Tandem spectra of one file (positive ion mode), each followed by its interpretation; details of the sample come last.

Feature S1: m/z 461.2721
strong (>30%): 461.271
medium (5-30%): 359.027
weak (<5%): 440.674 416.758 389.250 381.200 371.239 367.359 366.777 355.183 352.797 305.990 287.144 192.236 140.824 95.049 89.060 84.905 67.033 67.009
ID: Reads as siloxane background ion. This scan alone may not settle the call. Eluted at 16.5 min.

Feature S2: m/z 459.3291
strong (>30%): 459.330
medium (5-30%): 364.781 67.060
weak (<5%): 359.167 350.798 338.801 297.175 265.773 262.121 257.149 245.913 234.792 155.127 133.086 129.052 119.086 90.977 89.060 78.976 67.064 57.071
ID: Best ion formula, uncertain: C23H48NaO7+. This scan alone may not settle the call. Eluted at 16.1 min.

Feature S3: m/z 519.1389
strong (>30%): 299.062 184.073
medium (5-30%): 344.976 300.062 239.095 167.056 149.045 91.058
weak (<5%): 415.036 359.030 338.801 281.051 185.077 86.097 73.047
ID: Reads as metal adduct ion. Eluted at 16.2 min.

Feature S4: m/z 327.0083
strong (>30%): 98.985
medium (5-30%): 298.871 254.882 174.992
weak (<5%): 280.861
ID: Best ion formula, uncertain: C9H19Cl3O4P+. Eluted at 16.0 min.

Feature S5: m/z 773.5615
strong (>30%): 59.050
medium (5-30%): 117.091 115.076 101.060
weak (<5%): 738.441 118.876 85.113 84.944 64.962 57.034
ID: Likely CC(O)COC(C)COC(C)COC(C)COC(C)COC(C)COC(C)COC(C)COC(C)COC(C)COC(C)COC(C)COC(C)CO (C39H80O14, [M+H]+). Class: Organooxygen compounds. Eluted at 16.0 min.
Fragment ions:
- m/z 57.034 C3H5O+
- m/z 59.050 C3H7O+
- m/z 101.060 C5H9O2+
- m/z 115.076 C6H11O2+
- m/z 117.091 C6H13O2+
Possible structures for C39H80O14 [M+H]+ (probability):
- CC(O)COC(C)COC(C)COC(C)COC(C)COC(C)COC(C)COC(C)COC(C)COC(C)COC(C)COC(C)COC(C)CO (0.77)
- none of these (0.23)

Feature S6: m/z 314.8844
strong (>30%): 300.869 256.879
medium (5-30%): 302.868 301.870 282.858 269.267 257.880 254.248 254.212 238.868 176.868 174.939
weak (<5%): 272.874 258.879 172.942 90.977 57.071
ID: Reads as inorganic or metal-containing ion. Eluted at 16.5 min.

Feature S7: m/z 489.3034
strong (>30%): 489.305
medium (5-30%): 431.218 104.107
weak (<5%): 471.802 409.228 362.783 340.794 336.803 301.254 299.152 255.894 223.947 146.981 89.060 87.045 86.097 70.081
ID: Composition C23H46NaO9+; not identified further. Another ion of the same compound would help confirm this. Eluted at 16.1 min.

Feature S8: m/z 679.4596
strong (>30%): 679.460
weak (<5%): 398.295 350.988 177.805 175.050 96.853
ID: Best ion formula, uncertain: C33H68NaO12+. Another ion of the same compound would help confirm this. Eluted at 16.4 min.

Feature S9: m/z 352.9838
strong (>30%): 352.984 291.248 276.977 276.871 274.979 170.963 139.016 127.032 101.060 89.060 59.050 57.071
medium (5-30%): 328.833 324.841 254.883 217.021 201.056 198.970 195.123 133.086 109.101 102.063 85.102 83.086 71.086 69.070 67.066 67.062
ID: Small ions: 133.086 C6H13O3+, 109.101 C8H13+, 101.060 C5H9O2+, 89.060 C4H9O2+, 85.102 C6H13+, 83.086 C6H11+, 71.086 C5H11+, 69.070 C5H9+. Eluted at 16.5 min.

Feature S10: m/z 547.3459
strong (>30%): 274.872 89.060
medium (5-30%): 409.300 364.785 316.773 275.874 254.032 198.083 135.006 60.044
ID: Composition C26H52NaO10+; not identified further. Another ion of the same compound would help confirm this. Eluted at 16.5 min.

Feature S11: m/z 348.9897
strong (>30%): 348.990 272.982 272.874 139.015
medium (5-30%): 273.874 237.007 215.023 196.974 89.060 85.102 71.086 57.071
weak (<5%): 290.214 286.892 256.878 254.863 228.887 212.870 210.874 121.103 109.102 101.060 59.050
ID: Likely Tris(1-chloro-2-propyl)phosphate, CC(CCl)OP(=O)(OC(C)CCl)OC(C)CCl or a close isomer (C9H18Cl3O4P, [M+Na]+). Class: Organic phosphoric acids and derivatives. Eluted at 16.1 min.
Fragment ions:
- m/z 57.071 C4H9+
- m/z 71.086 C5H11+
- m/z 85.102 C6H13+
- m/z 109.102 C8H13+
- m/z 272.982 C6H13Cl2NaO4P+ loss of C3H5Cl
- m/z 348.990 C9H18Cl3NaO4P+ precursor
Possible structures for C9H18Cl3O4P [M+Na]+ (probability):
- Tris(1-chloro-2-propyl)phosphate, CC(CCl)OP(=O)(OC(C)CCl)OC(C)CCl (0.47)
- Tris(3-chloropropyl) phosphate, O=P(OCCCCl)(OCCCCl)OCCCCl (0.09)
- Tris(2-chloropropyl) phosphate, CC(Cl)COP(=O)(OCC(C)Cl)OCC(C)Cl (0.06)
- bis(1-chloropropan-2-yl) 2-chloropropyl phosphate, CC(Cl)COP(=O)(OC(C)CCl)OC(C)CCl (0.05)
- none of these (0.33)

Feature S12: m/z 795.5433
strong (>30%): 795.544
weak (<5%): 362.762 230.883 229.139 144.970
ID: Best ion formula, uncertain: C39H80NaO14+. Another ion of the same compound would help confirm this. Eluted at 16.5 min.

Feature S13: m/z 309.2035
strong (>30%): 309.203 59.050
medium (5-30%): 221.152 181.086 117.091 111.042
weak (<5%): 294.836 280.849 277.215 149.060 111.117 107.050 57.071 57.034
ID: Tentatively 2,2,4-Trimethyl-1,3-pentadienol diisobutyrate, CC(C)C(=O)OCC(C)(C)C(OC(=O)C(C)C)C(C)C (C16H30O4, [M+Na]+). Eluted at 16.4 min.
Fragment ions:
- m/z 57.034 C3H5O+
- m/z 59.050 C3H7O+
- m/z 107.050 C7H7O+
- m/z 111.042 C4H8NaO2+
- m/z 111.117 C8H15+
- m/z 117.091 C6H13O2+
- m/z 221.152 C12H22NaO2+ loss of C4H8O2
- m/z 309.203 C16H30NaO4+ precursor
Possible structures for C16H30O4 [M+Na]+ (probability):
- 2,2,4-Trimethyl-1,3-pentadienol diisobutyrate, CC(C)C(=O)OCC(C)(C)C(OC(=O)C(C)C)C(C)C (0.52)
- none of these (0.48)

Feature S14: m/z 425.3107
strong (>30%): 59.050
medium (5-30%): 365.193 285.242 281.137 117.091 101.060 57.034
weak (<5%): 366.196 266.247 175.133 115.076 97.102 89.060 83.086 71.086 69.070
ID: Tentatively PPG (7), CC(O)COC(C)COC(C)COC(C)COC(C)COC(C)COC(C)CO (C21H44O8, [M+H]+). Class: Organooxygen compounds. Eluted at 16.0 min.
Fragment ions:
- m/z 57.034 C3H5O+
- m/z 59.050 C3H7O+
- m/z 101.060 C5H9O2+
- m/z 117.091 C6H13O2+
Possible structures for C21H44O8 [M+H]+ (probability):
- PPG (7), CC(O)COC(C)COC(C)COC(C)COC(C)COC(C)COC(C)CO (0.70)
- none of these (0.30)

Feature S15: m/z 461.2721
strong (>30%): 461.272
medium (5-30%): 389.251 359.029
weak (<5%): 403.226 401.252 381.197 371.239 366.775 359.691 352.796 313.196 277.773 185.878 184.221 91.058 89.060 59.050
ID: Reads as siloxane background ion. This scan alone may not settle the call. Eluted at 16.0 min.

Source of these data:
Species: Bathymodiolus gladius
MS platform: Q Exactive
Preparation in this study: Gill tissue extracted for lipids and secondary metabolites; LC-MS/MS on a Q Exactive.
Sample: material: gill tissue
Title: Bathymodiolus comp
Repository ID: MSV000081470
